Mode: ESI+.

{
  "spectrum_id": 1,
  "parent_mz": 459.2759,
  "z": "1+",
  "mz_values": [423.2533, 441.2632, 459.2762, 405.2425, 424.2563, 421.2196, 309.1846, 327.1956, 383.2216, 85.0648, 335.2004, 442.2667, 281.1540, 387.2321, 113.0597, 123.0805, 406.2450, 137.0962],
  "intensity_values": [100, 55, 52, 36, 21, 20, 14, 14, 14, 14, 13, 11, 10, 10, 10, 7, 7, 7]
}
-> C27H39O6+; most likely C27H38O6 as [M+H]+. No structure assigned. Class: Steroids and steroid derivatives. Elutes at 234 s.
Fragment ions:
- m/z 85.0648 C5H9O+
- m/z 113.0597 C6H9O2+
- m/z 123.0805 C8H11O+
- m/z 137.0962 C9H13O+
- m/z 281.1540 C19H21O2+
- m/z 309.1846 C21H25O2+
- m/z 327.1956 C21H27O3+
- m/z 383.2216 C24H31O4+ loss of C3H8O2
- m/z 387.2321 C27H31O2+ loss of H8O4
- m/z 405.2425 C27H33O3+ loss of 3 H2O
- m/z 423.2533 C27H35O4+ loss of 2 H2O
- m/z 441.2632 C27H37O5+ loss of H2O
- m/z 459.2762 precursor

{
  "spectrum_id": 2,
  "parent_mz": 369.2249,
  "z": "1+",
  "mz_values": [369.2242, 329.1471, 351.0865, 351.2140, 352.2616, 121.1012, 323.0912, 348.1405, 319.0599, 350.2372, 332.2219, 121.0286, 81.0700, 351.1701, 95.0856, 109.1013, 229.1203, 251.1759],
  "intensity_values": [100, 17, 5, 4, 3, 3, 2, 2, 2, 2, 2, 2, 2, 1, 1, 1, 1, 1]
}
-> Composition C18H34NaO6+; not identified further. A better scan would help confirm this. Elutes at 232 s.

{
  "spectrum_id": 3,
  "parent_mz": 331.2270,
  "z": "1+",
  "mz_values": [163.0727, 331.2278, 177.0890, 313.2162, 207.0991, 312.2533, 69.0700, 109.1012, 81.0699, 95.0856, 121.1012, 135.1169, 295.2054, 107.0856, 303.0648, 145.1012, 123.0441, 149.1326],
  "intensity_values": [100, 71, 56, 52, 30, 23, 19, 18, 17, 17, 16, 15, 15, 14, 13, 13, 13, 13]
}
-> Ion formula probably C21H31O3+. Elutes at 229 s.
Fragment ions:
- m/z 69.0700 C5H9+
- m/z 81.0699 C6H9+
- m/z 95.0856 C7H11+
- m/z 107.0856 C8H11+
- m/z 109.1012 C8H13+
- m/z 123.0441 C7H7O2+
- m/z 145.1012 C11H13+
- m/z 149.1326 C11H17+
- m/z 295.2054 C21H27O+ loss of 2 H2O
- m/z 313.2162 C21H29O2+ loss of H2O
- m/z 331.2278 precursor

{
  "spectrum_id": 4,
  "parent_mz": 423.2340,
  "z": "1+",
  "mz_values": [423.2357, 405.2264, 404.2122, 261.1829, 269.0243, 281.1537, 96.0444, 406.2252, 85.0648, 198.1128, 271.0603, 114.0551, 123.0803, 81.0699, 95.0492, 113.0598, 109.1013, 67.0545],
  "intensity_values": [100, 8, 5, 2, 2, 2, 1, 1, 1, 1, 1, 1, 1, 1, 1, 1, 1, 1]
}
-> Small ions: 123.0803 C8H11O+, 114.0551 C5H8NO2+, 113.0598 C6H9O2+, 109.1013 C8H13+, 96.0444 C5H6NO+, 95.0492 C6H7O+, 85.0648 C5H9O+, 81.0699 C6H9+, 67.0545 C5H7+. No formula scored well. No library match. Elutes at 234 s.

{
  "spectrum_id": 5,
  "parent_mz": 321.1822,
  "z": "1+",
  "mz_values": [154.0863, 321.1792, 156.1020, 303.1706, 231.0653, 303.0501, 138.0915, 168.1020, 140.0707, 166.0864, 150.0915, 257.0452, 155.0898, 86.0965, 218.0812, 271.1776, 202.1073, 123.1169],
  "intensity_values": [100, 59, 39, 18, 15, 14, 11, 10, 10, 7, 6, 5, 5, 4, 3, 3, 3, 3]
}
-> Precursor loses H2O to 303.1706. Small ions: 168.1020 C9H14NO2+, 166.0864 C9H12NO2+, 156.1020 C8H14NO2+, 154.0863 C8H12NO2+, 150.0915 C9H12NO+, 140.0707 C7H10NO2+, 138.0915 C8H12NO+. No formula scored well. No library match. Elutes at 222 s.

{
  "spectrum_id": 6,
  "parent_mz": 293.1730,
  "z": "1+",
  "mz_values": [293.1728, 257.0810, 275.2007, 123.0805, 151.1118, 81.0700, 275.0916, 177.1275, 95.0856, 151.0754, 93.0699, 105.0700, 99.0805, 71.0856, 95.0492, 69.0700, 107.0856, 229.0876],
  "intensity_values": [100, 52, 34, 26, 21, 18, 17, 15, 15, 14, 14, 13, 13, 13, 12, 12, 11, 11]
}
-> C15H26NaO4+; most likely C15H26O4 as [M+Na]+. No structure assigned. Elutes at 226 s.
Fragment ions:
- m/z 69.0700 C5H9+
- m/z 71.0856 C5H11+
- m/z 81.0700 C6H9+
- m/z 93.0699 C7H9+
- m/z 95.0492 C6H7O+
- m/z 95.0856 C7H11+
- m/z 99.0805 C6H11O+
- m/z 105.0700 C8H9+
- m/z 107.0856 C8H11+
- m/z 123.0805 C8H11O+
- m/z 151.0754 C9H11O2+
- m/z 151.1118 C10H15O+
- m/z 177.1275 C12H17O+
- m/z 293.1728 precursor

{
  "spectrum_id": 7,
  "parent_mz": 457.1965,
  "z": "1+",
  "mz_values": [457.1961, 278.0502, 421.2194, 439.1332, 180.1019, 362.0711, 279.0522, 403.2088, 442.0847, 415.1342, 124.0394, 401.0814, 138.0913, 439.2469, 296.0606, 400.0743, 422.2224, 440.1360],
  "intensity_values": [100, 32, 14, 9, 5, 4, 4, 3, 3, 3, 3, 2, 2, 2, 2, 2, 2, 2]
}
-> Ion formula probably C24H29N2O7+. A better scan would help confirm this. Elutes at 234 s.

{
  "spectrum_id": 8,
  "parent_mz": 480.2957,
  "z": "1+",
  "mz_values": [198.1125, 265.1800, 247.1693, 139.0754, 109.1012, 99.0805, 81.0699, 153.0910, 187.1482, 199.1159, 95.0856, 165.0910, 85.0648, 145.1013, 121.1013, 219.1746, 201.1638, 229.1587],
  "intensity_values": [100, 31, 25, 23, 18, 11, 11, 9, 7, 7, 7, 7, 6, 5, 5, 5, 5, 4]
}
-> Ion formula probably C26H42NO7+. Elutes at 237 s.
Fragment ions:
- m/z 81.0699 C6H9+
- m/z 85.0648 C5H9O+
- m/z 95.0856 C7H11+
- m/z 99.0805 C6H11O+
- m/z 109.1012 C8H13+
- m/z 139.0754 C8H11O2+
- m/z 145.1013 C11H13+
- m/z 153.0910 C9H13O2+
- m/z 165.0910 C10H13O2+
- m/z 187.1482 C14H19+
- m/z 198.1125 C10H16NO3+
- m/z 201.1638 C15H21+
- m/z 219.1746 C15H23O+
- m/z 229.1587 C16H21O+
- m/z 247.1693 C16H23O2+
- m/z 265.1800 C16H25O3+

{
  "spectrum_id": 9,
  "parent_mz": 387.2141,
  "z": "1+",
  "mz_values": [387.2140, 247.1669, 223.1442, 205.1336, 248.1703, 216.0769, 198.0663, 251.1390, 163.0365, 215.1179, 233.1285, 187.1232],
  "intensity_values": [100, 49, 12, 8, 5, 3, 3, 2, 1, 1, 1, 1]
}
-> C21H32NaO5+; most likely C21H32O5 as [M+Na]+. No structure assigned. A better scan would help confirm this. Elutes at 231 s.
Fragment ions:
- m/z 247.1669 C14H24NaO2+
- m/z 387.2140 precursor

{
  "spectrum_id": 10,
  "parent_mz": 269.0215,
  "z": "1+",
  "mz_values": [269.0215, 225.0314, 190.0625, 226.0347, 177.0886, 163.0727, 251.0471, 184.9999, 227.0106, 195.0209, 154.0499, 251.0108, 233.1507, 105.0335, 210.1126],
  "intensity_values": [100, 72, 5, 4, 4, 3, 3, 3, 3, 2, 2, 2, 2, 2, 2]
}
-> Reads as metal adduct ion. Elutes at 227 s.

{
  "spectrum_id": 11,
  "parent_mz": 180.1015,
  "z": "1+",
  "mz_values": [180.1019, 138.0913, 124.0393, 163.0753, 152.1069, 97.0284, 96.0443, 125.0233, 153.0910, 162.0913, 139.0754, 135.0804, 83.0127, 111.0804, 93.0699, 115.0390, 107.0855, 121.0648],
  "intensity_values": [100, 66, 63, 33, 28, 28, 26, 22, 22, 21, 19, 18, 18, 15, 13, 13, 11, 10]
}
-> Ion formula probably C10H14NO2+. Elutes at 236 s.
Fragment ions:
- m/z 83.0127 C4H3O2+ loss of C6H11N
- m/z 93.0699 C7H9+ loss of C3H5NO2
- m/z 96.0443 C5H6NO+ loss of C5H8O
- m/z 97.0284 C5H5O2+ loss of C5H9N
- m/z 107.0855 C8H11+ loss of C2H3NO2
- m/z 111.0804 C7H11O+ loss of C3H3NO
- m/z 121.0648 C8H9O+ loss of C2H5NO
- m/z 124.0393 C6H6NO2+ loss of C4H8
- m/z 135.0804 C9H11O+ loss of CH3NO
- m/z 138.0913 C8H12NO+ loss of C2H2O
- m/z 139.0754 C8H11O2+ loss of C2H3N
- m/z 152.1069 C9H14NO+ loss of CO
- m/z 153.0910 C9H13O2+ loss of HCN
- m/z 162.0913 C10H12NO+ loss of H2O
- m/z 163.0753 C10H11O2+ loss of NH3
- m/z 180.1019 precursor

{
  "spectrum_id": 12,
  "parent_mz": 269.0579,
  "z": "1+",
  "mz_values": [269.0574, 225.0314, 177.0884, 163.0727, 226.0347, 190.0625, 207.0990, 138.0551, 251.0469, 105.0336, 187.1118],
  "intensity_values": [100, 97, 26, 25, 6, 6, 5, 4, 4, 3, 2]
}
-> Ion formula probably C13H14ClO4+. Elutes at 228 s.
Fragment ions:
- m/z 225.0314 C11H10ClO3+ loss of C2H4O
- m/z 251.0469 C13H12ClO3+ loss of H2O
- m/z 269.0574 precursor
Candidates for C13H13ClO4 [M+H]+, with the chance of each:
- Cc1cc(O)c2c(=O)cc(CC(C)O)oc2c1Cl, p=18%
- Cc1cc(O)c(Cl)c2oc(CC(C)O)cc(=O)c12 (in silico), p=4%
- Cc1c(Cl)c(O)cc2oc(CC(C)O)cc(=O)c12 (in silico), p=3%
- other, p=75%

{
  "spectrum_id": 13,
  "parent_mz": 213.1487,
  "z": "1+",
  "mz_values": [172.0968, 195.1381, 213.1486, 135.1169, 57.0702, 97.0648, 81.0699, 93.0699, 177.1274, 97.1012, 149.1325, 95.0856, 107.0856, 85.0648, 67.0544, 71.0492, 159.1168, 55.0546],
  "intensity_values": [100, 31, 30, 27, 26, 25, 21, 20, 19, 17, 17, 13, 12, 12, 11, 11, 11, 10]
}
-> Composition C12H21O3+; not identified further. Elutes at 225 s.
Fragment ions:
- m/z 55.0546 C4H7+
- m/z 57.0702 C4H9+
- m/z 67.0544 C5H7+
- m/z 71.0492 C4H7O+
- m/z 81.0699 C6H9+
- m/z 85.0648 C5H9O+
- m/z 93.0699 C7H9+
- m/z 95.0856 C7H11+
- m/z 97.0648 C6H9O+
- m/z 97.1012 C7H13+
- m/z 107.0856 C8H11+
- m/z 149.1325 C11H17+ loss of CH2O2 + H2O
- m/z 159.1168 C12H15+ loss of 3 H2O
- m/z 177.1274 C12H17O+ loss of 2 H2O
- m/z 195.1381 C12H19O2+ loss of H2O
- m/z 213.1486 precursor

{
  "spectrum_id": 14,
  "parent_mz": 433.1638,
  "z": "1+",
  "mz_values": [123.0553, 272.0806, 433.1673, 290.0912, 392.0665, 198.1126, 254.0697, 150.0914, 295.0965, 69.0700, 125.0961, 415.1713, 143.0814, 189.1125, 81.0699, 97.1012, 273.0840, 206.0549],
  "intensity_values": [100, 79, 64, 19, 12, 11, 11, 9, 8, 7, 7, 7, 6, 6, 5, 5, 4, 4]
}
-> Ranked ion formulas (unconfirmed): C18H29N2O8S+ 0.61; C21H26ClN4O4+ 0.09. Under C18H29N2O8S+: fragments: 295.0965 C10H19N2O6S+, 290.0912 C8H20NO8S+, 272.0806 C8H18NO7S+, 254.0697 C8H16NO6S+, 198.1126 C10H16NO3+, 189.1125 C9H17O4+, 150.0914 C9H12NO+, 143.0814 C6H11N2O2+, 125.0961 C8H13O+, 123.0553 C6H7N2O+, 97.1012 C7H13+, 81.0699 C6H9+, 69.0700 C5H9+. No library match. Elutes at 237 s.

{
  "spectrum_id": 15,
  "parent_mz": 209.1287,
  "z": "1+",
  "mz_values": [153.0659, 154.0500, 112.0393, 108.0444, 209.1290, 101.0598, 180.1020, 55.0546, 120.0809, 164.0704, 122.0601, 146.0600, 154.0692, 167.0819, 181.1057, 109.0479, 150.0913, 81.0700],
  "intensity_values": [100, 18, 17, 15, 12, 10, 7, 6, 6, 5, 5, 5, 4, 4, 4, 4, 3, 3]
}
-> Ion formula probably C11H17N2O2+. Elutes at 222 s.
Fragment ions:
- m/z 55.0546 C4H7+
- m/z 101.0598 C5H9O2+
- m/z 108.0444 C6H6NO+
- m/z 112.0393 C5H6NO2+ loss of C6H11N
- m/z 120.0809 C8H10N+ loss of C3H7NO2
- m/z 122.0601 C7H8NO+ loss of C4H9NO
- m/z 146.0600 C9H8NO+ loss of C2H9NO
- m/z 153.0659 C7H9N2O2+ loss of C4H8
- m/z 164.0704 C9H10NO2+ loss of C2H7N
- m/z 180.1020 C10H14NO2+ loss of CH3N
- m/z 209.1290 precursor

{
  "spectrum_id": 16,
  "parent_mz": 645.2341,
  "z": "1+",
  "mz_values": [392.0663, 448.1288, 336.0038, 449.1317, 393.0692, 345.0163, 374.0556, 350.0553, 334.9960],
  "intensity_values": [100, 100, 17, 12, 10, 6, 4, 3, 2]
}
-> Ion formula probably C33H39O13+. What was isolated is the M+2 isotope of that ion. Elutes at 237 s.

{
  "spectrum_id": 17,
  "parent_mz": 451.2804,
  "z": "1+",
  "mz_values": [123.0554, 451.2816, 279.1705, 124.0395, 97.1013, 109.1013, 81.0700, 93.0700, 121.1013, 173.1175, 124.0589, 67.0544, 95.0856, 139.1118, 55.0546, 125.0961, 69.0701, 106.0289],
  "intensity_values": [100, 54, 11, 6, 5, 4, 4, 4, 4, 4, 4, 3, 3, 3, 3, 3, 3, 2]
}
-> Ion formula probably C24H39N2O6+. This ion alone may not settle the call. Elutes at 230 s.
Fragment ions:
- m/z 81.0700 C6H9+
- m/z 93.0700 C7H9+
- m/z 97.1013 C7H13+
- m/z 109.1013 C8H13+
- m/z 123.0554 C6H7N2O+
- m/z 124.0395 C6H6NO2+
- m/z 279.1705 C15H23N2O3+
- m/z 451.2816 precursor

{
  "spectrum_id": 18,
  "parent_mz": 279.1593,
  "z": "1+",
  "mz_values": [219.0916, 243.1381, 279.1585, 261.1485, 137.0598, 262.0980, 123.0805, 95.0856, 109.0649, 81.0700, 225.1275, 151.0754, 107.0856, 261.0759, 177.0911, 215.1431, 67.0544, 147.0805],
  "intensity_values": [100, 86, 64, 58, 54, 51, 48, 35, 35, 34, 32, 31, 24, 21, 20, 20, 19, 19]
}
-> C16H23O4+; most likely C16H22O4 as [M+H]+. No structure assigned. Elutes at 225 s.
Fragment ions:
- m/z 67.0544 C5H7+
- m/z 81.0700 C6H9+
- m/z 95.0856 C7H11+
- m/z 107.0856 C8H11+
- m/z 109.0649 C7H9O+
- m/z 123.0805 C8H11O+
- m/z 137.0598 C8H9O2+
- m/z 147.0805 C10H11O+
- m/z 151.0754 C9H11O2+
- m/z 177.0911 C11H13O2+
- m/z 215.1431 C15H19O+ loss of CH2O2 + H2O
- m/z 225.1275 C16H17O+ loss of 3 H2O
- m/z 243.1381 C16H19O2+ loss of 2 H2O
- m/z 261.1485 C16H21O3+ loss of H2O
- m/z 279.1585 precursor

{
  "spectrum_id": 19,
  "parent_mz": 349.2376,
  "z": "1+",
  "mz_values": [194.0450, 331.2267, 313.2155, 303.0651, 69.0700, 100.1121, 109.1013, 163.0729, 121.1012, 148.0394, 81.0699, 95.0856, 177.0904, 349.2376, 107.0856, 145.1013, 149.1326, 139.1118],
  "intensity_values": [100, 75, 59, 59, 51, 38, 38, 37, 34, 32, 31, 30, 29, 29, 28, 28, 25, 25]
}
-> Composition C21H33O4+; not identified further. Elutes at 228 s.
Fragment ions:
- m/z 69.0700 C5H9+
- m/z 81.0699 C6H9+
- m/z 95.0856 C7H11+
- m/z 107.0856 C8H11+
- m/z 109.1013 C8H13+
- m/z 139.1118 C9H15O+
- m/z 145.1013 C11H13+
- m/z 149.1326 C11H17+
- m/z 177.0904 C11H13O2+
- m/z 313.2155 C21H29O2+ loss of 2 H2O
- m/z 331.2267 C21H31O3+ loss of H2O
- m/z 349.2376 precursor
Candidates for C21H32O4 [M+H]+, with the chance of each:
- CC(C)=CCCC(C)C1(O)CCC2(C)OC3=C(CC21)C(=O)C(O)CC3, p=8%
- Tricycloalternarene I, CC(C)=CCCC(C)(O)C1CCC2(C)OC3=C(CC12)C(=O)C(O)CC3, p=4%
- other, p=88%

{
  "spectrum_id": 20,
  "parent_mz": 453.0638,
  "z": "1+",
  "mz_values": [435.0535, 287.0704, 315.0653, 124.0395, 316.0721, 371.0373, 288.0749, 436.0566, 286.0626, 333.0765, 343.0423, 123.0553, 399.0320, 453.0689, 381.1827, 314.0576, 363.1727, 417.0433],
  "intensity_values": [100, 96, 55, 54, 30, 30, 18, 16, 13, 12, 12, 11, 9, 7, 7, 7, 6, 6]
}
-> C23H17O8S+; most likely C23H16O8S as [M+H]+. No structure assigned. A better scan would help confirm this. Elutes at 233 s.
Fragment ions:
- m/z 286.0626 C19H10O3+•
- m/z 287.0704 C19H11O3+
- m/z 315.0653 C20H11O4+
- m/z 316.0721 C20H12O4+•
- m/z 333.0765 C20H13O5+
- m/z 343.0423 C21H11O3S+
- m/z 417.0433 C23H13O6S+ loss of 2 H2O
- m/z 435.0535 C23H15O7S+ loss of H2O
- m/z 453.0689 precursor

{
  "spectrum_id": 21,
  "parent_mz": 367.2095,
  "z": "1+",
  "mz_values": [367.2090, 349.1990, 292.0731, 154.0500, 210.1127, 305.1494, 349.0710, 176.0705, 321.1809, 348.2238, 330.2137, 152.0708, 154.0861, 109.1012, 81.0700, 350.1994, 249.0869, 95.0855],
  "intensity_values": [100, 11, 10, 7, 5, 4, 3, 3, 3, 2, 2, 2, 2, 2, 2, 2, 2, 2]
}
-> Ion formula probably C18H32NaO6+. A better scan would help confirm this. Elutes at 221 s.

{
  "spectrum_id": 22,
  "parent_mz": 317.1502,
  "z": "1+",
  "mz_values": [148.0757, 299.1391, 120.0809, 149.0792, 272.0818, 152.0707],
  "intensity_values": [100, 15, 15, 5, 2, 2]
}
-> Ion formula probably C17H21N2O4+. Elutes at 231 s.
Fragment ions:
- m/z 120.0809 C8H10N+
- m/z 148.0757 C9H10NO+
- m/z 299.1391 C17H19N2O3+ loss of H2O

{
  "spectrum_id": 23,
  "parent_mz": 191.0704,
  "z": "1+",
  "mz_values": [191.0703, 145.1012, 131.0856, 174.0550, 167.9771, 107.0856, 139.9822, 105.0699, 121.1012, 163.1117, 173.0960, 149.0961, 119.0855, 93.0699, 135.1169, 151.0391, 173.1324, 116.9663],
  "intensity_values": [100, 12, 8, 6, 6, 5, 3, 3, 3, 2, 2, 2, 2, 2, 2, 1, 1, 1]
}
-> Ion formula probably C11H11O3+. A better scan would help confirm this. Elutes at 231 s.

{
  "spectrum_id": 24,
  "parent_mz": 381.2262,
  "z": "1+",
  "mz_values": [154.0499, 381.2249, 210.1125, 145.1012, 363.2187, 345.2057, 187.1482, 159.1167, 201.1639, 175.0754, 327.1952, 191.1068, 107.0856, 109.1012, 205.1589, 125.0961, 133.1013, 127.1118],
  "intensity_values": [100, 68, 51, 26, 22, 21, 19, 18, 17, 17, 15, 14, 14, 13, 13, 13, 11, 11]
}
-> Precursor loses 2 H2O to 345.2057, 3 H2O to 327.1952, C6H12O6 to 201.1639. Small ions: 159.1167 C12H15+, 154.0499 C7H8NO3+, 145.1012 C11H13+, 127.1118 C8H15O+, 125.0961 C8H13O+, 109.1012 C8H13+, 107.0856 C8H11+. No formula scored well. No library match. Elutes at 236 s.

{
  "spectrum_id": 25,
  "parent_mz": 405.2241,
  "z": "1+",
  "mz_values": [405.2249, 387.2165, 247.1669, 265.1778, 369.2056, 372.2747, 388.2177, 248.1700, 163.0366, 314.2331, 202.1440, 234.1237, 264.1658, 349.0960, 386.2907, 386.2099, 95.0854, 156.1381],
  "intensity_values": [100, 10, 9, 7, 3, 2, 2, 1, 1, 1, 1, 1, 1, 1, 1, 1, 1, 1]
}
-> C21H34NaO6+; most likely C21H34O6 as [M+Na]+. No structure assigned. Elutes at 231 s.

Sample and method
Sample origin: Alternaria
MS platform: Q Exactive
Preparation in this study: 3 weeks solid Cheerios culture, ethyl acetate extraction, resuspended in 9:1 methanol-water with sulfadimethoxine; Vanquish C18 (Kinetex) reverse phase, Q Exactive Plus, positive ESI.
Time: 3 weeks
Method: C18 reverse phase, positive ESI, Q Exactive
Extract: ethyl acetate
Material: fungal culture extract
Data set: Chemical and Genetic Fungal Diversity
Tags: LCMS, ALTERNARIA
